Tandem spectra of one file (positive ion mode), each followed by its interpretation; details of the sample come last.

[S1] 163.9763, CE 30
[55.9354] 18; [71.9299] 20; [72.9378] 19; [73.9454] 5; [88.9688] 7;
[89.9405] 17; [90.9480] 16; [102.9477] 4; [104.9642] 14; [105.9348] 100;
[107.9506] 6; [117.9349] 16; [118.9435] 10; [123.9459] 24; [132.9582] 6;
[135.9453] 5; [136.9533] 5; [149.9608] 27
Reads as inorganic or metal-containing ion. RT = 21 s

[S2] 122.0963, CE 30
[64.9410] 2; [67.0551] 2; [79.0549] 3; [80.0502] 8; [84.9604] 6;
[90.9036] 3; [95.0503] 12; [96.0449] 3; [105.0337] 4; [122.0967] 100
Composition C8H12N+; not identified further. A better scan would help confirm this. RT = 21 s

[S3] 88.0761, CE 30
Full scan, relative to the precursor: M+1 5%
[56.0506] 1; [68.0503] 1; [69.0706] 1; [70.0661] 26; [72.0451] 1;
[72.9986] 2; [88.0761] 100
Composition C4H10NO+; not identified further. RT = 22 s.
Structure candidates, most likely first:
0.28 Diethanolamine, OCCNCCO as [M+H-H2O]+
0.05 1,2-dimethylaziridin-2-ol, CN1CC1(C)O as [M+H]+
0.04 2-(1-Aziridinyl)ethanol, OCCN1CC1 as [M+H]+
0.63 something else

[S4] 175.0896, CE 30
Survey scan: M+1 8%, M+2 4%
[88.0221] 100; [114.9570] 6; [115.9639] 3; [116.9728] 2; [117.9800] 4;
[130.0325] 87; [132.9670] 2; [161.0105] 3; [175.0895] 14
Assigned ions: 130.0325 C5H8NOS+, 88.0221 C3H6NS+. Likely formula C7H14N2OS ([M+H]+, ion C7H15N2OS+). RT = 23 s.
Structure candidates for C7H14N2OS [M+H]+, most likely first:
0.37 N,N-dimethylmorpholine-4-carbothioamide, CN(C)C(=S)N1CCOCC1
0.63 something else

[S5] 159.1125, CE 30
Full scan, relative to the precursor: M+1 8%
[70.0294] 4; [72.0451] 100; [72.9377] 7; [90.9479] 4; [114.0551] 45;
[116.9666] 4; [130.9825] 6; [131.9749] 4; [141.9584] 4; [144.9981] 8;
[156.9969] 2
Assigned ions: 114.0551 C5H8NO2+, 72.0451 C3H6NO+. [M+H]+ of C7H14N2O2; a weak lead is N,N-dimethylmorpholine-4-carboxamide, CN(C)C(=O)N1CCOCC1 or something close to it. RT = 23 s.
Structure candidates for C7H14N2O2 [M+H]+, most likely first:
0.40 N,N-dimethylmorpholine-4-carboxamide, CN(C)C(=O)N1CCOCC1
0.60 something else

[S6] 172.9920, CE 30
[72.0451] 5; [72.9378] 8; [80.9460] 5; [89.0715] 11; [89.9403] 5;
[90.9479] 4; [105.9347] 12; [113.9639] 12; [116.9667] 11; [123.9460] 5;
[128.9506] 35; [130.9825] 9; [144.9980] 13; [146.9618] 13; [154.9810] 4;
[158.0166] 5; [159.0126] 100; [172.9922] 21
Reads as inorganic or metal-containing ion. RT = 23 s

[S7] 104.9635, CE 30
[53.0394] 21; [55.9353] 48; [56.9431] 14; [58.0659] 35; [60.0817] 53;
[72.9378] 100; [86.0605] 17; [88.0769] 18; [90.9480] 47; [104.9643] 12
Likely iron adduct ion: FeCH5O2+. RT = 24 s

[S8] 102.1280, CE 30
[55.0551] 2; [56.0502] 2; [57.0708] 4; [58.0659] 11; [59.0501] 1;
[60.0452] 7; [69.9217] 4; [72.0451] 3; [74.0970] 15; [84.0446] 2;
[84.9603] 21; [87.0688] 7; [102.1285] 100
Fragments: 74.0970 C4H12N+, 58.0659 C3H8N+, 57.0708 C4H9+, 55.0551 C4H7+. Tentative composition C6H16N+. RT = 24 s

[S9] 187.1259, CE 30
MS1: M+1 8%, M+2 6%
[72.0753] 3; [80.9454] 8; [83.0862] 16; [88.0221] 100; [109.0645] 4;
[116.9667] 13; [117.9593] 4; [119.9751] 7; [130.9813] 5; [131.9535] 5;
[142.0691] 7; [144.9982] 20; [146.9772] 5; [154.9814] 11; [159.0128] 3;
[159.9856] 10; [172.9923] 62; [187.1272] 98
Likely formula C9H18N2S ([M+H]+, ion C9H19N2S+). RT = 24 s.
Structure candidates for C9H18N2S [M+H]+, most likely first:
0.36 3-cyclohexyl-1,1-dimethylthiourea, CN(C)C(=S)NC1CCCCC1
0.64 something else

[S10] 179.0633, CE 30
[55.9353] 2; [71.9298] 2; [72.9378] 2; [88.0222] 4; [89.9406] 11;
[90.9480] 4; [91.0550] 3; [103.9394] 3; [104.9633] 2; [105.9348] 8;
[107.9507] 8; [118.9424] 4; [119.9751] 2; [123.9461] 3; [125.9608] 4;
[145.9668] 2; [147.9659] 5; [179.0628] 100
Reads as inorganic or metal-containing ion. RT = 25 s

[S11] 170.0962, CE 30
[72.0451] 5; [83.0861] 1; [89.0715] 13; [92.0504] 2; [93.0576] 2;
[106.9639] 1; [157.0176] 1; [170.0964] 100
Composition C12H12N+; not identified further. RT = 25 s

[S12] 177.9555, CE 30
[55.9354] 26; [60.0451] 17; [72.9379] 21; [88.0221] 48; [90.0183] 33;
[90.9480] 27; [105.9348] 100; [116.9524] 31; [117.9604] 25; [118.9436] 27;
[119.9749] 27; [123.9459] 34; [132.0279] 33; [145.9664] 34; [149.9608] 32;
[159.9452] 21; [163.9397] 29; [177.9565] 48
Reads as inorganic or metal-containing ion. RT = 25 s

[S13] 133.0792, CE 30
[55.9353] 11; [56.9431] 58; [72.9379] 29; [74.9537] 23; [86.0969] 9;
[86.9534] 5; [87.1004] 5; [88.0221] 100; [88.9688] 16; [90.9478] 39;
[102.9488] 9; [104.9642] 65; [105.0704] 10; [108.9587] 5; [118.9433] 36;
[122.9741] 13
Assigned ions: 88.0221 C3H6NS+, 86.0969 C5H12N+. Tentative composition C5H13N2S+. Some main peaks are unassigned, so the spectrum may be mixed. The spectrum may be mixed. RT = 27 s

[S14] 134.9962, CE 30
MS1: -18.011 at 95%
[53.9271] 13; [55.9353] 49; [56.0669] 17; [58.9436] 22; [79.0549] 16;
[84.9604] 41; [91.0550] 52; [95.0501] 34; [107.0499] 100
No annotation. RT = 27 s

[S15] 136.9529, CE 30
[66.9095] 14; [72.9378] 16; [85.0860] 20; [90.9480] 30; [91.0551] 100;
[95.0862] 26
Likely iron adduct ion: FeCH5O4+. A better scan would help confirm this. RT = 28 s

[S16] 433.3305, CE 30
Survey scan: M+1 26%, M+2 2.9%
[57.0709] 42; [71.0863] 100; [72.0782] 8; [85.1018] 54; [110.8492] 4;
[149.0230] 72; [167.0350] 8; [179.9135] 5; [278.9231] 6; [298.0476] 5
Tentative composition C27H45O4+. The call may need more than this one scan. RT = 28 s

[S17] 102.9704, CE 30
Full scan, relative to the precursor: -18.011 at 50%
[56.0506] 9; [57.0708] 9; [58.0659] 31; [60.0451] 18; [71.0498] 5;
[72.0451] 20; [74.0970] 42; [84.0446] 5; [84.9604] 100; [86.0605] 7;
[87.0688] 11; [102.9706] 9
Precursor loses H2O to 84.9604. RT = 28 s

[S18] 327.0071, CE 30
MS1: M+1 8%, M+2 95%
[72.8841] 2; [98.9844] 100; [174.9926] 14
Tentative composition C9H19Cl3O4P+. RT = 29 s.
Structure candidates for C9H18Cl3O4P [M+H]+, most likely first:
0.28 Tris(1-chloro-2-propyl)phosphate, CC(CCl)OP(=O)(OC(C)CCl)OC(C)CCl
0.13 Tris(2-chloropropyl) phosphate, CC(Cl)COP(=O)(OCC(C)Cl)OCC(C)Cl
0.59 something else

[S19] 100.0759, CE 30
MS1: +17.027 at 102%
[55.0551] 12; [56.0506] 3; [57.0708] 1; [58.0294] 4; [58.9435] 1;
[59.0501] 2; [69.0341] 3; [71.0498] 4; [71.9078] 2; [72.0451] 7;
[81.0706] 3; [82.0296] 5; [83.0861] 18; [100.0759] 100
Peaks explained: 72.0451 C3H6NO+, 58.0294 C2H4NO+, 55.0551 C4H7+. Tentative composition C5H10NO+. RT = 29 s

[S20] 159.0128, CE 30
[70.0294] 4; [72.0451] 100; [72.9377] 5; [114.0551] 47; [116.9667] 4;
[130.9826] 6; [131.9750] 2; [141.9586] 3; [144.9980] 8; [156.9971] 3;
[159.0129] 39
Reads as inorganic or metal-containing ion. A better scan would help confirm this. RT = 29 s

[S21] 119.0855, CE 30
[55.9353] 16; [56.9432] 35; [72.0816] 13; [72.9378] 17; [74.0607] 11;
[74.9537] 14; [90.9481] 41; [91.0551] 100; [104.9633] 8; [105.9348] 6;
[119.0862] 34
Composition C9H11+; not identified further. Possibly formed in the source. The spectrum may be mixed. RT = 29 s

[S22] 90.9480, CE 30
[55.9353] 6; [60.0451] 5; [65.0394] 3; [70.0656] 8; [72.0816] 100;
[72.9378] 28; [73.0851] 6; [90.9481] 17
Precursor loses H2O to 72.9378. RT = 29 s

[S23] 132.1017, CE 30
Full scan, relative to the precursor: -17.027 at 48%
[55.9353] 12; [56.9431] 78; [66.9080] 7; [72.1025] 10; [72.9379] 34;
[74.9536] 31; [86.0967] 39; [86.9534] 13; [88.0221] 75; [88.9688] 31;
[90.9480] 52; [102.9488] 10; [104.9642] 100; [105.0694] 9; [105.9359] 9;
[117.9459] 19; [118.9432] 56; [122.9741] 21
Composition C6H14NO2+; not identified further. Some main peaks are unassigned, so the spectrum may be mixed. RT = 30 s

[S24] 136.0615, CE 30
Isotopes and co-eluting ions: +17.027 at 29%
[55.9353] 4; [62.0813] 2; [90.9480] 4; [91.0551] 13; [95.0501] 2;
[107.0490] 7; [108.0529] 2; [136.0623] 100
Tentative composition C5H6N5+. RT = 31 s

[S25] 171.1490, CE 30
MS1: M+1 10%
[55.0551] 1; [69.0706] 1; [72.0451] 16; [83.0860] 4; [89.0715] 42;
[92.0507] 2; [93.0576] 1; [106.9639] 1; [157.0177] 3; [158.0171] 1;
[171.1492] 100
Tentatively 3-Cyclohexyl-1,1-dimethylurea, CN(C)C(=O)NC1CCCCC1 (C9H18N2O, [M+H]+). RT = 32 s.
Structure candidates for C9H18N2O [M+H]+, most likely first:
0.65 3-Cyclohexyl-1,1-dimethylurea, CN(C)C(=O)NC1CCCCC1
0.35 something else

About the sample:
Organism: Homo sapiens
Mass spectrometer: Agilent 6545 QTOF
Strain: MDA-MB-231
Extract: 80% methanol
Genotype: KDM2B knockdown (shKDM2B)
Material: breast cancer cells
Sample: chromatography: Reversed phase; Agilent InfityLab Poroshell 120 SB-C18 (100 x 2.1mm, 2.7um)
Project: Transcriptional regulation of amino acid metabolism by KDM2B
